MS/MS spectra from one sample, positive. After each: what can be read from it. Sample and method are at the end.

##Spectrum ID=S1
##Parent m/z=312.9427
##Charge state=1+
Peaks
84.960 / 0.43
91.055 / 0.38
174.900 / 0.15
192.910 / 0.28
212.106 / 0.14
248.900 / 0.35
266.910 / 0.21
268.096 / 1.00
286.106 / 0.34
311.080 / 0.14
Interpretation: Small ions: 91.055 C7H7+. Commonly read as 91.055 (benzyl or tropylium), though other structures fit. No formula scored well. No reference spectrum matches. RT = 69 s

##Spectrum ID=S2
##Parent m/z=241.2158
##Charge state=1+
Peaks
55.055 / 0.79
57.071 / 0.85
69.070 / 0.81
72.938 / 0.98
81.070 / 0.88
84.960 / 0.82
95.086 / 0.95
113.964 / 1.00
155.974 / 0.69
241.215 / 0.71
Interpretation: Ion formula probably C15H29O2+. Much of the strong signal is not assigned to this ion. RT = 69 s

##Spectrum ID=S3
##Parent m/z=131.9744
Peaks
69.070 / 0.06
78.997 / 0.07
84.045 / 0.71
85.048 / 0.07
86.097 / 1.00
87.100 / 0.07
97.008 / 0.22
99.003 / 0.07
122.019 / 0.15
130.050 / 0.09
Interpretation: No formula scored well. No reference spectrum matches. RT = 71 s

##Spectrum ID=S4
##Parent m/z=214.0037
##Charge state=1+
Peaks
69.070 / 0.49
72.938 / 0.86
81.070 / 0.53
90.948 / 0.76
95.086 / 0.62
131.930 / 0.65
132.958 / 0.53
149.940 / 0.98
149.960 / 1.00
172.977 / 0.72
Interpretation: No formula scored well. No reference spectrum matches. RT = 73 s

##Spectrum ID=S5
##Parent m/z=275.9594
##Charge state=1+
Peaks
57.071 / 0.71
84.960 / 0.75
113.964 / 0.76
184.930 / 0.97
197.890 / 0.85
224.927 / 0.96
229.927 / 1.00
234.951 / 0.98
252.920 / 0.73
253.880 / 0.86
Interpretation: Likely inorganic or metal-containing ion. (p = 0.65). RT = 74 s

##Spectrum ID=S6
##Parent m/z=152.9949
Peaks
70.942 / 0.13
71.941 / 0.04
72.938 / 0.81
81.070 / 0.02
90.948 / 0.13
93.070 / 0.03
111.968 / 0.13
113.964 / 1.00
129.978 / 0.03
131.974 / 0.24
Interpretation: Likely inorganic or metal-containing ion. (p = 0.80). RT = 74 s

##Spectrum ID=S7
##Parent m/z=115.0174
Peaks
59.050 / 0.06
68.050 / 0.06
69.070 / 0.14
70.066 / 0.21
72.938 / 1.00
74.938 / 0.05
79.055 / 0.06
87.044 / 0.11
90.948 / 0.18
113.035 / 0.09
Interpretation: Small ions: 68.050 C4H6N+. No formula scored well. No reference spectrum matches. RT = 76 s

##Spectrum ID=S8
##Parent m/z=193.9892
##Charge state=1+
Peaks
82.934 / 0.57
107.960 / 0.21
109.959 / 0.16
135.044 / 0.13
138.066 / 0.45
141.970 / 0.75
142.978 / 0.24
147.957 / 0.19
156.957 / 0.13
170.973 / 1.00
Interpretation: Likely inorganic or metal-containing ion. (p = 0.80). RT = 76 s

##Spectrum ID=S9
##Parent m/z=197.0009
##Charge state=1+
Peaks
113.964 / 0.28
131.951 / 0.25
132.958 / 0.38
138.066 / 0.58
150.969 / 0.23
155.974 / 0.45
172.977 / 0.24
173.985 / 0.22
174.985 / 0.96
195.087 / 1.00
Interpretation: Likely inorganic or metal-containing ion. (p = 0.80). RT = 77 s

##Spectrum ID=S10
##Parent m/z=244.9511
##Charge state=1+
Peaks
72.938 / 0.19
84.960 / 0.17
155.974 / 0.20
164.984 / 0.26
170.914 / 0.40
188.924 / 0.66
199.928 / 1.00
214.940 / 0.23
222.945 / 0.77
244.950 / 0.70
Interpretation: Likely inorganic or metal-containing ion. (p = 0.80). RT = 77 s

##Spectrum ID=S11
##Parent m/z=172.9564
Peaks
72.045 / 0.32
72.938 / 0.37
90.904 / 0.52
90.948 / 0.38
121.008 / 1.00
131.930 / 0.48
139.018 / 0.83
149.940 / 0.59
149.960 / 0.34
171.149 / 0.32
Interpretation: No formula scored well. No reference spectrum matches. RT = 78 s

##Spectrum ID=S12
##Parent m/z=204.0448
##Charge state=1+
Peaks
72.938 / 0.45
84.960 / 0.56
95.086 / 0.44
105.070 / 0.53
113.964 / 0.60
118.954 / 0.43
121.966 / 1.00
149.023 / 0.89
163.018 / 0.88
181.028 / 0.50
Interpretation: No formula scored well. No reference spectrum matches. RT = 79 s

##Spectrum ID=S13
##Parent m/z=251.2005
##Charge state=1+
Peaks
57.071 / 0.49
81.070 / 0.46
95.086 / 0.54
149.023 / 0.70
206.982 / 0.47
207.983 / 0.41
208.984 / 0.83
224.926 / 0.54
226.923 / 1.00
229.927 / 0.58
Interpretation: Ion formula probably C16H27O2+. Much of the strong signal is not assigned to this ion. RT = 79 s

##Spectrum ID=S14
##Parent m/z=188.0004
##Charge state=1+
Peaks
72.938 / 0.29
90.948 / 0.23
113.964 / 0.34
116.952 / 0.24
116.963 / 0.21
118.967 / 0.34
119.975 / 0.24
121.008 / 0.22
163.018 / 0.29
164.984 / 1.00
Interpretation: Likely inorganic or metal-containing ion. (p = 0.80). RT = 79 s

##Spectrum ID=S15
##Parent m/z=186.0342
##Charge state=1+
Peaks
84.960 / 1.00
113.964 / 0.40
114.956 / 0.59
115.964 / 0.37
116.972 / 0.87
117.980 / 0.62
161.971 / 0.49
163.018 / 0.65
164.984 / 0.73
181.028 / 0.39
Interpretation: No formula scored well. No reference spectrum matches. RT = 81 s

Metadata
MS platform: Q Exactive Plus
Preparation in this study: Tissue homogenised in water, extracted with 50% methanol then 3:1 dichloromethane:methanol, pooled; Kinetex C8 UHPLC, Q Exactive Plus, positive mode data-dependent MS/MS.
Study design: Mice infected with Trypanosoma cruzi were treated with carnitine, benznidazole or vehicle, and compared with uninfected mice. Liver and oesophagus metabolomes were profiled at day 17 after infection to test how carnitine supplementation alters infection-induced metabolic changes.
Run type: pooled QC
Method: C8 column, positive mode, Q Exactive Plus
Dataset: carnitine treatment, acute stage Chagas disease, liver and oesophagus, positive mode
